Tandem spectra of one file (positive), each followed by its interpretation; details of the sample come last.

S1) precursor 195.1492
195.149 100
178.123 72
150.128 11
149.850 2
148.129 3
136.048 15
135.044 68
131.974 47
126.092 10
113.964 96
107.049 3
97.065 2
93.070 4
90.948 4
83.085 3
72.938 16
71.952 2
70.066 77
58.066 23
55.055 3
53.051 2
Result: Likely formula C11H15NO ([M+NH4]+, ion C11H19N2O+). RT = 1.3 min

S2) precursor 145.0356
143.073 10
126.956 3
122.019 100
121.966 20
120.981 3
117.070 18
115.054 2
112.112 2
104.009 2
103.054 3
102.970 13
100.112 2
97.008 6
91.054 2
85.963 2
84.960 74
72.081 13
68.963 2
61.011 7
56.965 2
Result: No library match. No formula scored well. RT = 1.3 min

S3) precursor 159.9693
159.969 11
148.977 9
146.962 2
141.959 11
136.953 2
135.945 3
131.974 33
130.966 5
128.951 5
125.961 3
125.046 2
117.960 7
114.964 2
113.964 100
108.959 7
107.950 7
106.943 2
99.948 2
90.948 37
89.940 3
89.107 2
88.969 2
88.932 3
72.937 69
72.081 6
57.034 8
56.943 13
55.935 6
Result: Likely inorganic or metal-containing ion. Estimated probability 0.80. RT = 1.3 min

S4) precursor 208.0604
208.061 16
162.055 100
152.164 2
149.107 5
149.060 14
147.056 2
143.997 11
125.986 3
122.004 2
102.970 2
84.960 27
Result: Likely formula C10H9NO4 ([M+H]+, ion C10H10NO4+). Estimated probability 0.89. RT = 1.5 min.
Peak assignments: 149.060 C9H9O2+ loss of CHNO2; 162.055 C9H8NO2+ loss of CH2O2; 208.061 C10H10NO4+ (precursor)

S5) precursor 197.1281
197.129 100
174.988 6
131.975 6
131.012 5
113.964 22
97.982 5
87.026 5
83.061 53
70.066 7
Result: Ion formula probably C10H17N2O2+. Estimated probability 0.68. RT = 1.3 min.
Peak assignments: 70.066 C4H8N+; 83.061 C4H7N2+; 197.129 C10H17N2O2+ (precursor)
Possible structures for C10H17N2O2 [M]+ (probability): 6-(3-methylimidazol-3-ium-1-yl)hexanoic acid, C[n+]1ccn(CCCCCC(=O)O)c1 0.12; not listed 0.88

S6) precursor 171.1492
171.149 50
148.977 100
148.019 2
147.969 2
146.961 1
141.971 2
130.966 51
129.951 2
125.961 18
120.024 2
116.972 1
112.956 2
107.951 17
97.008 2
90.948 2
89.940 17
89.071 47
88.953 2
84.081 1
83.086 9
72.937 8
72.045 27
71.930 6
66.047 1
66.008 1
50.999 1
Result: Ion formula probably C9H19N2O+. Some main peaks are unassigned, so the spectrum may be mixed. RT = 1.4 min

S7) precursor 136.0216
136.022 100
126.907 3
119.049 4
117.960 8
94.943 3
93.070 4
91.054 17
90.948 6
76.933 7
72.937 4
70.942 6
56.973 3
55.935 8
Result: Likely inorganic or metal-containing ion. Estimated probability 0.80. RT = 1.4 min

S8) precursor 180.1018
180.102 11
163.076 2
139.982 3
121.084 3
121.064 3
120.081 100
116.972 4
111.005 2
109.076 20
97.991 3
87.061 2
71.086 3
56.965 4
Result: Tentatively Methyl l-phenylalaninate, COC(=O)C(N)Cc1ccccc1 (C10H13NO2, [M+H]+). Estimated probability 0.60. RT = 1.4 min.
Peak assignments: 120.081 C8H10N+ loss of C2H4O2; 180.102 C10H14NO2+ (precursor)
Possible structures for C10H13NO2 [M+H]+ (probability): Methyl l-phenylalaninate, COC(=O)C(N)Cc1ccccc1 0.60; not listed 0.40

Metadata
Sample origin: Rattus norvegicus
Instrument: Q Exactive
Preparation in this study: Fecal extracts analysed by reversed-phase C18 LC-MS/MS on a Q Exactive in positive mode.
Material: feces
Treatment: control diet
Setting: chronic disruption of rhythms
Dataset: ONR Primary - Rat - fecal
